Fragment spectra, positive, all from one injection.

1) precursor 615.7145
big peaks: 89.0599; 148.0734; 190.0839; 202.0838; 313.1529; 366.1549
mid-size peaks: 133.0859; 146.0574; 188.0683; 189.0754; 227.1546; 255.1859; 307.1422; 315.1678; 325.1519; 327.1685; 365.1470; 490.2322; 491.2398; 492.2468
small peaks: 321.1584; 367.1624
Small ions: 133.0859 C6H13O3+, 89.0599 C4H9O2+. Commonly read as 133.0859 (polyethylene glycol unit), 89.0599 (polyethylene glycol unit), though other structures fit. No formula scored well. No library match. RT = 132 s

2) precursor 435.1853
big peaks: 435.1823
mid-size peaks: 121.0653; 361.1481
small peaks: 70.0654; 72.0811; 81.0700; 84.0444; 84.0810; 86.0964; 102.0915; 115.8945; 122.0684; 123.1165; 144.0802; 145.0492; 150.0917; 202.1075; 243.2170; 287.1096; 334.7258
Small ions: 150.0917 C9H12NO+, 123.1165 C9H15+, 121.0653 C8H9O+, 102.0915 C5H12NO+, 86.0964 C5H12N+, 84.0810 C5H10N+, 84.0444 C4H6NO+, 81.0700 C6H9+, 72.0811 C4H10N+, 70.0654 C4H8N+. Commonly read as 86.0964 (leucine or isoleucine immonium), 84.0810 (lysine or pipecolate immonium), 84.0444 (glutamate or glutamine fragment), though other structures fit. No formula scored well. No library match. RT = 39 s

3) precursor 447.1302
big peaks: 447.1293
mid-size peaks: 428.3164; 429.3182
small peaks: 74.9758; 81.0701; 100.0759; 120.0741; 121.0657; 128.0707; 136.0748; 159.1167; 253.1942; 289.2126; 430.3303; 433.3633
Small ions: 159.1167 C12H15+, 128.0707 C6H10NO2+, 100.0759 C5H10NO+, 81.0701 C6H9+. No formula scored well. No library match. RT = 129 s

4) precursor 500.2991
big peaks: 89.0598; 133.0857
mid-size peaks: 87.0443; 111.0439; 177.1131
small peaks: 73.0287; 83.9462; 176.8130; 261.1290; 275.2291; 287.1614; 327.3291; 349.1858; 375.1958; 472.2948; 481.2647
Small ions: 133.0857 C6H13O3+, 111.0439 C6H7O2+, 89.0598 C4H9O2+, 87.0443 C4H7O2+, 73.0287 C3H5O2+. Commonly read as 133.0857 (polyethylene glycol unit), 89.0598 (polyethylene glycol unit), though other structures fit. Formula candidates: C27H43NNaO6+ (62% of fragment height). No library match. RT = 120 s

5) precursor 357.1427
big peaks: 281.1266 [C15H18N2NaO2+]; 325.1161 [C16H18N2NaO4+]; 357.1418 [C17H22N2NaO5+ (precursor)]
small peaks: 168.0961; 214.0852; 215.9396; 232.0948 [C11H15NNaO3+]; 247.0597 [C13H11O5+]; 254.2117; 299.1372 [C15H20N2NaO3+]
Ion C17H22N2NaO5+, likely [M+Na]+ of C17H22N2O5; structure open. (p = 0.79). RT = 117 s

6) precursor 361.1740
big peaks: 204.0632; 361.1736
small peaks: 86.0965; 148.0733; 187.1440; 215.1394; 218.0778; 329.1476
Small ions: 86.0965 C5H12N+. Formula candidates: C17H26N2NaO5+ (91% of fragment height). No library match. RT = 101 s

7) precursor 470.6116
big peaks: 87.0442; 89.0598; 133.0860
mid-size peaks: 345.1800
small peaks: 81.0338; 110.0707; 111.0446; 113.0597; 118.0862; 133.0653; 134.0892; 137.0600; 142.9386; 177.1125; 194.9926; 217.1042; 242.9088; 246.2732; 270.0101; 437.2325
Small ions: 137.0600 C8H9O2+, 133.0860 C6H13O3+, 118.0862 C5H12NO2+, 113.0597 C6H9O2+, 111.0446 C6H7O2+, 89.0598 C4H9O2+, 87.0442 C4H7O2+, 81.0338 C5H5O+. Commonly read as 133.0860 (polyethylene glycol unit), 89.0598 (polyethylene glycol unit), though other structures fit. No formula scored well. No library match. RT = 116 s

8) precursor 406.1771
big peaks: 261.1026 [C17H13N2O+]; 406.1749 [C23H24N3O4+ (precursor)]
mid-size peaks: 289.0974 [C18H13N2O2+]; 374.2335
small peaks: 86.0968; 130.0654 [C9H8N+]; 144.0807 [C10H10N+]; 198.9012; 229.8122; 293.1836; 388.1365
Ion C23H24N3O4+, likely [M+H]+ of C23H23N3O4; structure open. Likely class: Carboxylic acids and derivatives. (p = 0.82). RT = 106 s

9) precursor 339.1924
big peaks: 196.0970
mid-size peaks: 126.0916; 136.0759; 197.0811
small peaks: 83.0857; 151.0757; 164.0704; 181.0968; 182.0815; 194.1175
Formula candidates: C17H27N2O5+ (85% of fragment height). Assuming C17H27N2O5+: peaks explained: 197.0811 C10H13O4+, 196.0970 C10H14NO3+, 182.0815 C9H12NO3+, 164.0704 C9H10NO2+, 136.0759 C8H10NO+, 126.0916 C7H12NO+, 83.0857 C6H11+. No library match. RT = 52 s

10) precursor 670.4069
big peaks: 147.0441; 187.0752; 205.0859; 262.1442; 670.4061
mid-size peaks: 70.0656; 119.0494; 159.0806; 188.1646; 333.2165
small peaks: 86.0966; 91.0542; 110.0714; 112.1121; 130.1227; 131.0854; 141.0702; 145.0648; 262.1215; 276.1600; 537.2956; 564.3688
Small ions: 141.0702 C11H9+, 131.0854 C10H11+, 112.1121 C7H14N+, 110.0714 C5H8N3+, 86.0966 C5H12N+, 70.0656 C4H8N+. Commonly read as 70.0656 (proline immonium), though other structures fit. Formula candidates: C37H56N3O8+ (92% of fragment height). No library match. RT = 116 s

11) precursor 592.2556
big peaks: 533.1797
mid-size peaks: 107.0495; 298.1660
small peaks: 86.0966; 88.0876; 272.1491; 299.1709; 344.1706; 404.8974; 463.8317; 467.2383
Formula candidates: C33H38NO9+ (74% of fragment height). Assuming C33H38NO9+: fragment formulas: 533.1797 C30H29O9+, 344.1706 C16H26NO7+, 299.1709 C12H27O8+, 298.1660 C15H24NO5+, 272.1491 C13H22NO5+, 107.0495 C7H7O+, 86.0966 C5H12N+. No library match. RT = 126 s

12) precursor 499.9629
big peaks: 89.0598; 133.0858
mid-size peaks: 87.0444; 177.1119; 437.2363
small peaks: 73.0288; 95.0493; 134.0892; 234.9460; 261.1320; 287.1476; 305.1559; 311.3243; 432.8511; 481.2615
Small ions: 133.0858 C6H13O3+, 95.0493 C6H7O+, 89.0598 C4H9O2+, 87.0444 C4H7O2+, 73.0288 C3H5O2+. Commonly read as 133.0858 (polyethylene glycol unit), 89.0598 (polyethylene glycol unit), though other structures fit. No formula scored well. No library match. RT = 120 s

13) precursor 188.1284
big peaks: 110.0967 [C7H12N+]; 138.0914 [C8H12NO+]; 144.0808; 146.0603; 156.1021 [C8H14NO2+]; 170.1176 [C9H16NO2+]
mid-size peaks: 82.0654 [C5H8N+]; 95.0491 [C6H7O+]; 95.0857 [C7H11+]; 110.0601 [C6H8NO+]; 118.0652 [C8H8N+]; 140.1071 [C8H14NO+]
small peaks: 72.0811 [C4H10N+]; 83.0858 [C6H11+]; 94.0653 [C6H8N+]; 96.0808 [C6H10N+]; 100.0757 [C5H10NO+]; 107.0731; 126.0914 [C7H12NO+]; 142.0654; 145.0888; 170.0602
Ion C9H18NO3+, likely [M+H]+ of C9H17NO3; structure open. (p = 0.72). RT = 51 s

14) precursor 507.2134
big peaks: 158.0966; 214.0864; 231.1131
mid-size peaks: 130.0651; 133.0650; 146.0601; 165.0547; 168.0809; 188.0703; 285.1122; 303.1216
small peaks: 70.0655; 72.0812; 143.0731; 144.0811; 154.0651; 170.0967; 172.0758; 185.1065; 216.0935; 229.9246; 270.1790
Formula candidates: C28H31N2O7+ (91% of fragment height). Top candidate: [M+H]+ of C28H30N2O7. Assuming C28H31N2O7+: fragment formulas: 285.1122 C17H17O4+, 231.1131 C13H15N2O2+, 214.0864 C13H12NO2+, 188.0703 C11H10NO2+, 168.0809 C12H10N+, 165.0547 C9H9O3+, 158.0966 C11H12N+, 154.0651 C11H8N+, 146.0601 C9H8NO+, 144.0811 C10H10N+, 133.0650 C9H9O+, 130.0651 C9H8N+, 72.0812 C4H10N+, 70.0655 C4H8N+. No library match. RT = 131 s

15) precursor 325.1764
big peaks: 136.0759 [C8H10NO+]; 164.0707 [C9H10NO2+]; 182.0815 [C9H12NO3+]
mid-size peaks: 87.0442 [C4H7O2+]; 89.0599 [C4H9O2+]; 133.0860 [C6H13O3+]
small peaks: 73.0288; 83.0494; 83.0856 [C6H11+]; 99.0441 [C5H7O2+]; 111.0441; 122.0652; 126.0915 [C7H12NO+]; 129.0547; 144.0779; 155.0704 [C8H11O3+]; 180.9953; 196.9902; 222.0212
Tentative composition C16H25N2O5+. This spectrum alone may not be enough to confirm it. (p = 0.72). RT = 58 s

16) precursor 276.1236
big peaks: 88.0760 [C4H10NO+]; 106.0865 [C4H12NO2+]; 136.0759 [C8H10NO+]; 154.0865 [C8H12NO2+]; 276.1237 [C15H18NO4+ (precursor)]
mid-size peaks: 105.0337 [C7H5O+]; 108.0808 [C7H10N+]; 215.1290; 226.8943; 258.1715
small peaks: 70.0655 [C4H8N+]; 84.0811; 95.0493; 125.0959 [C8H13O+]; 180.8888; 197.8908; 208.8836; 213.8855; 215.9021; 240.1592; 252.8734; 253.8806
Ion C15H18NO4+, likely [M+H]+ of C15H17NO4; structure open. Likely class: Benzene and substituted derivatives. (p = 0.89). RT = 51 s.
Candidates for C15H17NO4 [M+H]+, with the chance of each: 3-benzoyloxy-8-azabicyclo[3.2.1]octane-2-carboxylic acid, O=C(OC1CC2CCC(N2)C1C(=O)O)c1ccccc1 44%; not listed 56%

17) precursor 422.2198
big peaks: 107.0492 [C7H7O+]; 150.0775 [C6H8N5+]; 256.1196 [C13H14N5O+]; 316.1768 [C16H22N5O2+]; 422.2191 [C23H28N5O3+ (precursor)]
mid-size peaks: 192.1242 [C9H14N5+]; 210.1353 [C9H16N5O+]
small peaks: 72.0813 [C4H10N+]; 89.0598; 162.0778 [C7H8N5+]; 163.0980 [C8H11N4+]; 298.1673 [C16H20N5O+]; 340.9431
Tentative composition C23H28N5O3+. (p = 0.51). RT = 50 s

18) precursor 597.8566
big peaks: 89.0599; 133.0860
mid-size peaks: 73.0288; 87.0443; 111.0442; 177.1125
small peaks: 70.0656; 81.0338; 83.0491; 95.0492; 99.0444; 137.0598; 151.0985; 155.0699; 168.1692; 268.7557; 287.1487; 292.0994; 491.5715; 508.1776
Small ions: 133.0860 C6H13O3+, 111.0442 C6H7O2+, 99.0444 C5H7O2+, 89.0599 C4H9O2+, 87.0443 C4H7O2+, 83.0491 C5H7O+, 81.0338 C5H5O+, 73.0288 C3H5O2+, 70.0656 C4H8N+. Commonly read as 133.0860 (polyethylene glycol unit), 89.0599 (polyethylene glycol unit), though other structures fit. No formula scored well. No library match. RT = 103 s

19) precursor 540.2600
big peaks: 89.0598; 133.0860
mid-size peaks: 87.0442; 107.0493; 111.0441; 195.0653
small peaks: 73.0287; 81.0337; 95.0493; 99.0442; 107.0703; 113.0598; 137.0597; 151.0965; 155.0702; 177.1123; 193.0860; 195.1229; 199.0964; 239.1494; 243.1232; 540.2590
Formula candidates: C30H38NO8+ (100% of fragment height). Assuming C30H38NO8+: main product ions: 243.1232 C12H19O5+, 239.1494 C10H23O6+, 199.0964 C10H15O4+, 195.1229 C8H19O5+, 195.0653 C10H11O4+, 193.0860 C11H13O3+, 155.0702 C8H11O3+, 151.0965 C6H15O4+, 137.0597 C8H9O2+, 113.0598 C6H9O2+, 111.0441 C6H7O2+, 107.0703 C4H11O3+, 107.0493 C7H7O+, 99.0442 C5H7O2+, 95.0493 C6H7O+, 87.0442 C4H7O2+, 81.0337 C5H5O+, 73.0287 C3H5O2+. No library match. RT = 95 s

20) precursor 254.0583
big peaks: 158.0603 [C10H8NO+]; 186.0551 [C11H8NO2+]; 222.0317 [C11H9ClNO2+]; 254.0581 [C12H13ClNO3+ (precursor)]
mid-size peaks: 181.0052 [C9H6ClO2+]; 194.0370 [C10H9ClNO+]; 218.0810 [C12H12NO3+]
small peaks: 130.0650 [C9H8N+]; 131.0491 [C9H7O+]; 153.0099 [C8H6ClO+]; 159.0677; 171.0210 [C8H8ClO2+]
Tentative composition C12H13ClNO3+. (p = 0.59). RT = 131 s

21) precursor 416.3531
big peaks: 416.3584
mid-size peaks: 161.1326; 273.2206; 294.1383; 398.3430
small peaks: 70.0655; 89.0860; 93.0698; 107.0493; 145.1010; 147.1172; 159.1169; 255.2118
Losses from the precursor: H2O to 398.3430. Small ions: 161.1326 C12H17+, 159.1169 C12H15+, 147.1172 C11H15+, 145.1010 C11H13+, 107.0493 C7H7O+, 93.0698 C7H9+, 70.0655 C4H8N+. Commonly read as 70.0655 (proline immonium), though other structures fit. No formula scored well. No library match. RT = 125 s

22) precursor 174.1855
big peaks: 174.1853 [C10H24NO+ (precursor)]
mid-size peaks: 118.1227 [C6H16NO+]
small peaks: 72.0810 [C4H10N+]; 72.9373; 95.0852; 97.0648; 100.1121 [C6H14N+]; 113.9641; 114.1278 [C7H16N+]; 122.0188; 126.0913; 130.1588 [C8H20N+]; 130.9667; 133.0594; 138.0913; 139.0748; 146.0599; 146.0963; 148.9771; 151.9378; 156.1021; 156.1745 [C10H22N+]
Ion C10H24NO+, likely [M+H]+ of C10H23NO; structure open. This spectrum alone may not be enough to confirm it. (p = 0.70). RT = 45 s.
Candidates for C10H23NO [M+H]+, with the chance of each: 2-(dibutylamino)ethanol, CCCCN(CCO)CCCC 37%; not listed 63%

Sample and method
Organisms in the study include: Homo sapiens, Solanum lycopersicum
Acquired on: Q Exactive
Study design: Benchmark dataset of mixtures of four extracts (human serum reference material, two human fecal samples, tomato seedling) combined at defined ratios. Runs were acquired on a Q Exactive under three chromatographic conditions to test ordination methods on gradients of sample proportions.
Group: mixture percent fecal 1_fecal 2_tomato_serum: 0_50_0_50
Material: mixture of extracts
Method: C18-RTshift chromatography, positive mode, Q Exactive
Extract: 70/30 methanol/water, SPE
Dataset: Gradient benchmark dataset for ordination methods (q-Orbitrap data only)
